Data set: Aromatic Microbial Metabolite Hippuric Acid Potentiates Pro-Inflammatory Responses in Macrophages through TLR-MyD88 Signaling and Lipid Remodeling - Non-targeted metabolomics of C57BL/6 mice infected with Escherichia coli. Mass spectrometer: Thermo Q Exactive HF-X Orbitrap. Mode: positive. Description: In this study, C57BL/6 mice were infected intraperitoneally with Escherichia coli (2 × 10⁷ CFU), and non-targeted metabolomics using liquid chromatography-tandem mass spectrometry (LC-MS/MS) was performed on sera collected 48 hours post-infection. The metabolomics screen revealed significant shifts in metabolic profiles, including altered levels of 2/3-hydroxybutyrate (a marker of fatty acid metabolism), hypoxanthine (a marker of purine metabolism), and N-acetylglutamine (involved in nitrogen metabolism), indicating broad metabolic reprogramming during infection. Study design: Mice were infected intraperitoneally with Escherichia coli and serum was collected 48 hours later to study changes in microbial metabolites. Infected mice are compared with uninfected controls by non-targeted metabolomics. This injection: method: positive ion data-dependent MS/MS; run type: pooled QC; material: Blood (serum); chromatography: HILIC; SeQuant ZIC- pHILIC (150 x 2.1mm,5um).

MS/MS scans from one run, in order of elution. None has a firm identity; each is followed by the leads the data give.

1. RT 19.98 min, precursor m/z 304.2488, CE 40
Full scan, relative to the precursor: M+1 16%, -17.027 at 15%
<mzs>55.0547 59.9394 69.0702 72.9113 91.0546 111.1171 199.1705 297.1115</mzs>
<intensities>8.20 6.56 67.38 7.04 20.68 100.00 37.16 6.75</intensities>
<ann>"C4H7+" "" "C5H9+" "" "C7H7+" "C8H15+" "C12H23O2+" ""</ann>
Call: [M+NH4]+ of C16H30O4; probably 2,2,4-Trimethyl-1,3-pentadienol diisobutyrate, CC(C)C(=O)OCC(C)(C)C(OC(=O)C(C)C)C(C)C or a near isomer. Class: Carboxylic acids and derivatives.
Structure candidates for C16H30O4 [M+NH4]+, most likely first: 2,2,4-Trimethyl-1,3-pentadienol diisobutyrate, CC(C)C(=O)OCC(C)(C)C(OC(=O)C(C)C)C(C)C (0.44) | something else (0.56)

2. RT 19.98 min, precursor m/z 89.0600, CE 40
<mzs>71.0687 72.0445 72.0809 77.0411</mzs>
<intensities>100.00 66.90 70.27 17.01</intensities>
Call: Ion formula probably C4H9O2+. Possibly formed in the source. The spectrum may be mixed.

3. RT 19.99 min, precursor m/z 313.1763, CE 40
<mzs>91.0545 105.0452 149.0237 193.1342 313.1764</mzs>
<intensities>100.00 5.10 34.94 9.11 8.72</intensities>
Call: Formula candidates: C15H25N2O5+, score 0.95. Top candidate: [M+H]+ of C15H24N2O5. If C15H25N2O5+: main product ions: 193.1342 C11H17N2O+, 149.0237 C8H5O3+, 105.0452 C6H5N2+, 91.0545 C7H7+. The spectrum may be mixed.

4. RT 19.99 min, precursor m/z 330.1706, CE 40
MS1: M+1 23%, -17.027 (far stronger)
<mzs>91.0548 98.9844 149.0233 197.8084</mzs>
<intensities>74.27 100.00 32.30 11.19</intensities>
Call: Ion formula probably C19H24NO4+. Much of the strong signal is not assigned to this ion.

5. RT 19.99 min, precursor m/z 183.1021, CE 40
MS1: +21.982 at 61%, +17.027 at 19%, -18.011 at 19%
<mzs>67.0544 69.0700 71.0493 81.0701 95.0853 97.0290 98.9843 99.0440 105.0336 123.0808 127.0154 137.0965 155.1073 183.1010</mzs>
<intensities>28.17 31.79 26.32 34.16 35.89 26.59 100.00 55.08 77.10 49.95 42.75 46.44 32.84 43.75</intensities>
<ann>"C5H7+" "C5H9+" "C4H7O+" "C6H9+" "C7H11+" "C5H5O2+" "" "C5H7O2+" "C7H5O+" "C8H11O+" "" "C9H13O+" "C9H15O2+" "precursor"</ann>
Call: Composition C10H15O3+; not identified further.

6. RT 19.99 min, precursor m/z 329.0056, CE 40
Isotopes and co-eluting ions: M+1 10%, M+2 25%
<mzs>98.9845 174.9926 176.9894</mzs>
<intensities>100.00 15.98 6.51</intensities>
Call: Ion formula probably C9H19Cl3O4P+. Class: Organic phosphoric acids and derivatives. What was isolated is the M+2 isotope of that ion.

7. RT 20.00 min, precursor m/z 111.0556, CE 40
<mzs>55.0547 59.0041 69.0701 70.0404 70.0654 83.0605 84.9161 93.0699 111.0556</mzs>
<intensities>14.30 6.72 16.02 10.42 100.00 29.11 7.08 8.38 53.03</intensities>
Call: C5H7N2O+; most likely C5H6N2O as [M+H]+. No structure assigned. The spectrum may be mixed.

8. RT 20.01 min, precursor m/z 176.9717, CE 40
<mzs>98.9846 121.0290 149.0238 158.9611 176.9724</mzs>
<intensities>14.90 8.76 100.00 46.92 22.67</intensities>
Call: Ion formula probably CH7O6P2+. Another ion of the same compound would help confirm this. Much of the strong signal is not assigned to this ion. The spectrum may be mixed.

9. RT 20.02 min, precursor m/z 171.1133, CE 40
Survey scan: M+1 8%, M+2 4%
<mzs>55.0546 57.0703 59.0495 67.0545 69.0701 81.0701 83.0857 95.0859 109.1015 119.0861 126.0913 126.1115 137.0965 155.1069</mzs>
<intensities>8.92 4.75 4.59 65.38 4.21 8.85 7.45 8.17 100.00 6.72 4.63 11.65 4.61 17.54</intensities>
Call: Composition C8H15N2O2+; not identified further.

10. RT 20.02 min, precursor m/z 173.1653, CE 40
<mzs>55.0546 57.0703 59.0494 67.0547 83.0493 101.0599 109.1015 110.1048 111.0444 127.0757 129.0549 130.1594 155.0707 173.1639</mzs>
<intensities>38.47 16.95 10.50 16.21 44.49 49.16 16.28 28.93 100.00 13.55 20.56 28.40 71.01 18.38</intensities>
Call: C9H21N2O+; most likely C9H20N2O as [M+H]+. No structure assigned. The spectrum may be mixed.

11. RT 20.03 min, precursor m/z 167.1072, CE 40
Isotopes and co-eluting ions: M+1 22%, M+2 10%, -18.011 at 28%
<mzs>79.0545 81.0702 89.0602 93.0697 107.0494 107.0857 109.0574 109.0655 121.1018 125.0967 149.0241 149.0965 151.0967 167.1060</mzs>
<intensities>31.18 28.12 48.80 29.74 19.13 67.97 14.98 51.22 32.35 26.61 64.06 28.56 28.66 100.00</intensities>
<ann>"C6H7+" "C6H9+" "" "C7H9+" "C7H7O+" "C8H11+" "" "C7H9O+" "C9H13+" "C8H13O+" "" "C10H13O+" "" "precursor"</ann>
Call: C10H15O2+; most likely C10H14O2 as [M+H]+. No structure assigned.

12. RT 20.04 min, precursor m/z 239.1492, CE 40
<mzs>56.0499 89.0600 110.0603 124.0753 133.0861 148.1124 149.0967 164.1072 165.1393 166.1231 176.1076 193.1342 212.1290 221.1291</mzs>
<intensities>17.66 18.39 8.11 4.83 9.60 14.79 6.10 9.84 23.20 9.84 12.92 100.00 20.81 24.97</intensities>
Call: Low-mass fragments fit 166.1231 C10H16NO+, 165.1393 C10H17N2+, 164.1072 C10H14NO+, 133.0861 C6H13O3+, 110.0603 C6H8NO+, 89.0600 C4H9O2+, 56.0499 C3H6N+. Possible markers: 89.0600 (polyethylene glycol unit). The spectrum may be mixed.

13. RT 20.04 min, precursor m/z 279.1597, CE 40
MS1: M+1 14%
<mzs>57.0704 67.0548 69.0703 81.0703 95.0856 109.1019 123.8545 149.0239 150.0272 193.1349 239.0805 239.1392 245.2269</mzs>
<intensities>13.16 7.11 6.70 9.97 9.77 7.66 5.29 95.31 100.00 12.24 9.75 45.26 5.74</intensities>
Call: Composition C16H23O4+; not identified further. Much of the strong signal is not assigned to this ion.

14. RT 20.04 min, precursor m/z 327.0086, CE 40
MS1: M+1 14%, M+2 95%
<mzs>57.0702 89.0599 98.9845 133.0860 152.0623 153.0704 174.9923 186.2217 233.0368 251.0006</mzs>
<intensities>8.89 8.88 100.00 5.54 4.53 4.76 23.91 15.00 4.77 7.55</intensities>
<ann>"C4H9+" "" "" "" "" "" "" "" "" ""</ann>
Call: Ion formula probably C9H19Cl3O4P+. Class: Organic phosphoric acids and derivatives.
Structure candidates for C9H18Cl3O4P [M+H]+, most likely first: Tris(1-chloro-2-propyl)phosphate, CC(CCl)OP(=O)(OC(C)CCl)OC(C)CCl (0.30) | Tris(2-chloropropyl) phosphate, CC(Cl)COP(=O)(OCC(C)Cl)OCC(C)Cl (0.04) | something else (0.66)

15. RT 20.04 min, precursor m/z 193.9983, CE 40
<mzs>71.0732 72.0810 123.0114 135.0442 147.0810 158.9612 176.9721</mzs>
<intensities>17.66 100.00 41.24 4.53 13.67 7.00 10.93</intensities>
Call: CH10NO6P2+; most likely CH6O6P2 as [M+NH4]+. No structure assigned. The spectrum may be mixed.

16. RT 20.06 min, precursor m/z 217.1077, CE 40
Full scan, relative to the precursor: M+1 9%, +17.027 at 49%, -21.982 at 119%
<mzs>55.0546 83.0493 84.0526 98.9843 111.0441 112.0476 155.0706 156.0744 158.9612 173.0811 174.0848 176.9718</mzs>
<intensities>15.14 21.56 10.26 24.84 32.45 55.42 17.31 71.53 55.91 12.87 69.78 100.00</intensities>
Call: Composition C10H17O5+; not identified further. Another ion of the same compound would help confirm this. Much of the strong signal is not assigned to this ion.

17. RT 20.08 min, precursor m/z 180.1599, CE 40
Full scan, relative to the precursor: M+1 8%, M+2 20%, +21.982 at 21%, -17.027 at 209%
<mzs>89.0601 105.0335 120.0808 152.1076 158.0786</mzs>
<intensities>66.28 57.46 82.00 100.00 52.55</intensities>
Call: Ion formula probably C8H22NO3+.

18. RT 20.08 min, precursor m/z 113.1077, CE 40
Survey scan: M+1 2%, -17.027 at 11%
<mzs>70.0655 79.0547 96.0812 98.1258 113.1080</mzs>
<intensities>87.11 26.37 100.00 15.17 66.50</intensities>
<ann>"C4H8N+" "" "C6H10N+" "" "precursor"</ann>
Call: C6H13N2+; most likely C6H12N2 as [M+H]+. No structure assigned.

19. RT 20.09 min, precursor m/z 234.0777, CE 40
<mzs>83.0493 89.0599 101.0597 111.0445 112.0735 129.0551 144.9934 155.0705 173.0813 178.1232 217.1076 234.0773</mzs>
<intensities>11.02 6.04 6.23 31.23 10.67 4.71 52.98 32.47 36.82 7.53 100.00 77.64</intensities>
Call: Ion formula probably C7H17NNaO4S+. The spectrum may be mixed.

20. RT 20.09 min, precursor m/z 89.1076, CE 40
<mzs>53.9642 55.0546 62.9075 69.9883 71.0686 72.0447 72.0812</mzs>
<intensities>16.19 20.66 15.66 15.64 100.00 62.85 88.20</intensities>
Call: Ion formula probably C4H13N2+. The spectrum may be mixed.

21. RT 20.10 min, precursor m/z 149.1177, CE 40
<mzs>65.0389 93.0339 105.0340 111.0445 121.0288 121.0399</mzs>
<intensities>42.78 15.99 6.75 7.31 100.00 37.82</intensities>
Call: Ion formula probably C7H17O3+. The spectrum may be mixed.

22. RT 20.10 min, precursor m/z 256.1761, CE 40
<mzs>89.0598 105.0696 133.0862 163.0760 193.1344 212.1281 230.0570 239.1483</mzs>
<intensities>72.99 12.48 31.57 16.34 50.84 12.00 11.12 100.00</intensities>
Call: Ion formula probably C10H26NO6+. This spectrum alone may not be enough to confirm it. The spectrum may be mixed.

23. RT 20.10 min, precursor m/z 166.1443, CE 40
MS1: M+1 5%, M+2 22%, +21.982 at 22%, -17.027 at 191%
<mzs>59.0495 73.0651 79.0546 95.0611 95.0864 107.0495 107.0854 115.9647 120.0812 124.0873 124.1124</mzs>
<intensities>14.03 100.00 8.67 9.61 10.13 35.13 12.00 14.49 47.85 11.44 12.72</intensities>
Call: C7H20NO3+; most likely C7H16O3 as [M+NH4]+. No structure assigned.

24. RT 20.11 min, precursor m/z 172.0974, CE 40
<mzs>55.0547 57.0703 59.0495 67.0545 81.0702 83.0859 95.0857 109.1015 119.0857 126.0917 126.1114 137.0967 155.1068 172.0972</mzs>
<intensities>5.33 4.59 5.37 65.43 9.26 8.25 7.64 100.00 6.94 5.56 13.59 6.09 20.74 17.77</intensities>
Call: Composition C8H14NO3+; not identified further. The spectrum may be mixed.

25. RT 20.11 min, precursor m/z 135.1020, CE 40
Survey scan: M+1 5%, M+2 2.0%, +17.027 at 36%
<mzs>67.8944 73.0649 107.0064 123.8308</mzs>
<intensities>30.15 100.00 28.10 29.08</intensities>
<ann>"" "C4H9O+" "" ""</ann>
Call: C6H15O3+; most likely C6H14O3 as [M+H]+. No structure assigned. Class: Organooxygen compounds.
Structure candidates for C6H14O3 [M+H]+, most likely first: 2-(2-Ethoxyethoxy)ethanol, CCOCCOCCO (0.34) | 1-methoxy-2-(methoxymethoxy)propane, COCOC(C)COC (0.04) | something else (0.62)

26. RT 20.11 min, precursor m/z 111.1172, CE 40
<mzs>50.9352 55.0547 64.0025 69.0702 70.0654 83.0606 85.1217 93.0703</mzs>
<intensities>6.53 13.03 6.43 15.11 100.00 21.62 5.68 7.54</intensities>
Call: Low-mass fragments fit 69.0702 C5H9+, 55.0547 C4H7+. The spectrum may be mixed.

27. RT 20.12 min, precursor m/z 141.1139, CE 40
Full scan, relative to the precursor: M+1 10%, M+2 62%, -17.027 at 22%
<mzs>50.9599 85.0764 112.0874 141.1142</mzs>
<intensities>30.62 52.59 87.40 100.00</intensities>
<ann>"" "C4H9N2+" "C5H10N3+" "precursor"</ann>
Call: Tentatively Methenamine, C1N2CN3CN1CN(C2)C3 (C6H12N4, [M+H]+).
Structure candidates for C6H12N4 [M+H]+, most likely first: Methenamine, C1N2CN3CN1CN(C2)C3 (0.60) | N=C1C(N)CN2CCCN12 (0.05) | 1,3,5,7-tetrazatricyclo[5.1.1.13,5]decane, C1N2CN1CN1CN(C1)C2 (0.04) | something else (0.31)

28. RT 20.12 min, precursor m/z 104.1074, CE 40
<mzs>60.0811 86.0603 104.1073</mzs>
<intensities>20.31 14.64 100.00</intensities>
<ann>"C3H10N+" "" "precursor"</ann>
Call: [M]+ of C5H14NO; probably Choline, C[N+](C)(C)CCO or a near isomer. Class: Organonitrogen compounds. The spectrum may be mixed.
Structure candidates for C5H14NO [M]+, most likely first: Choline, C[N+](C)(C)CCO (0.44) | something else (0.56)

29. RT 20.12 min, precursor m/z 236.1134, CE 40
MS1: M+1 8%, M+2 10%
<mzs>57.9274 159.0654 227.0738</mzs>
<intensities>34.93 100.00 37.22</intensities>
<ann>"" "C7H11O4+" ""</ann>
Call: [M+NH4]+ of C9H14O6; a weak lead is triacetin, CC(=O)OCC(COC(C)=O)OC(C)=O or something close to it.
Structure candidates for C9H14O6 [M+NH4]+, most likely first: triacetin, CC(=O)OCC(COC(C)=O)OC(C)=O (0.48) | something else (0.52)
